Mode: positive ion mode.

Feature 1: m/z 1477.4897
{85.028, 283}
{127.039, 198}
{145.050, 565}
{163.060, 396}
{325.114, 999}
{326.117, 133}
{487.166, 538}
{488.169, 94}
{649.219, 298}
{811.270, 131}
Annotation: Fragments with one fitting formula: 163.060 C6H11O5+, 145.050 C6H9O4+, 127.039 C6H7O3+, 85.028 C4H5O2+. Often a marker: 163.060 (hexose oxonium); isomers are possible. No confident formula. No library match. Elutes at 343 s.

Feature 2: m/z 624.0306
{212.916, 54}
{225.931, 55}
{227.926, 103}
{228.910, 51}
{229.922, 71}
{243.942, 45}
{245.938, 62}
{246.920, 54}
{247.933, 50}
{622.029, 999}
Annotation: Reads as inorganic or metal-containing ion. Estimated probability 0.80. Elutes at 499 s.

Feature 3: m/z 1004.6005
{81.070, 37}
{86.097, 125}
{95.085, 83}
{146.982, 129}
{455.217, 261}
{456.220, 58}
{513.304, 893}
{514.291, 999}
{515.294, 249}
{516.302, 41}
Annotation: Fragments with one fitting formula: 95.085 C7H11+, 86.097 C5H12N+. No confident formula. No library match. Elutes at 932 s.

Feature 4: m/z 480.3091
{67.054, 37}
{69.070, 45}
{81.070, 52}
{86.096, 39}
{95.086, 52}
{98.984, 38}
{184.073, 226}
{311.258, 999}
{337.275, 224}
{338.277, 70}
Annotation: Probably LPE 18:1, C23H46NO7P, as [M+H]+. Estimated probability 0.75. Elutes at 947 s.
Annotated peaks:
  69.070 C5H9+
  81.070 C6H9+
  95.086 C7H11+
  184.073 C5H15NO4P+
  311.258 C19H35O3+
  337.275 C21H37O3+

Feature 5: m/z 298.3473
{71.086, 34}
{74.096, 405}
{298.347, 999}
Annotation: The ion is C20H44N+. Likely class: Organonitrogen compounds. Estimated probability 1.00. Elutes at 1007 s.
Annotated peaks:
  71.086 C5H11+
  74.096 C4H12N+
  298.347 precursor

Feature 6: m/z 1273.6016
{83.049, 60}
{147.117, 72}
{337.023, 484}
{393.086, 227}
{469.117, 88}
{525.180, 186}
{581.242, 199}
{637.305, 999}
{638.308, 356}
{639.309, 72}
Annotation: The ion at 637.305 would be the monomer if this is a proton-bound dimer. Fragments with one fitting formula: 147.117 C11H15+, 83.049 C5H7O+. No confident formula. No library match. Elutes at 1126 s.

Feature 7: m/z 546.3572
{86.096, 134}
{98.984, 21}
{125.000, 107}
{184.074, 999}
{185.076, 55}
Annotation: Probably LPC 20:3, C28H52NO7P, as [M+H]+. Estimated probability 0.70. Elutes at 1178 s.
Annotated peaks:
  86.096 C5H12N+
  125.000 C2H6O4P+
  184.074 C5H15NO4P+

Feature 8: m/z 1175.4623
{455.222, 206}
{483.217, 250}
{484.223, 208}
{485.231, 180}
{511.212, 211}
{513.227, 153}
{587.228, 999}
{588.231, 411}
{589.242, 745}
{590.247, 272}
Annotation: Tentative composition C70H61N8O10+. What was isolated is the M+2 isotope of that ion. Elutes at 1182 s.

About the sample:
Organism or sample type: Pseudo-nitzschia multistriata
Mass spectrometer: Bruker Daltonics maXis series
Preparation in this study: Cells filtered, lyophilized, sequentially extracted with dichloromethane, dichloromethane:methanol 1:1 and methanol; C18 UPLC, water/acetonitrile with formic acid, positive ESI, Bruker maXis QToF data-dependent MS/MS.
Run details: medium: artificial sea water; material: cell pellet endo-metabolites
Study: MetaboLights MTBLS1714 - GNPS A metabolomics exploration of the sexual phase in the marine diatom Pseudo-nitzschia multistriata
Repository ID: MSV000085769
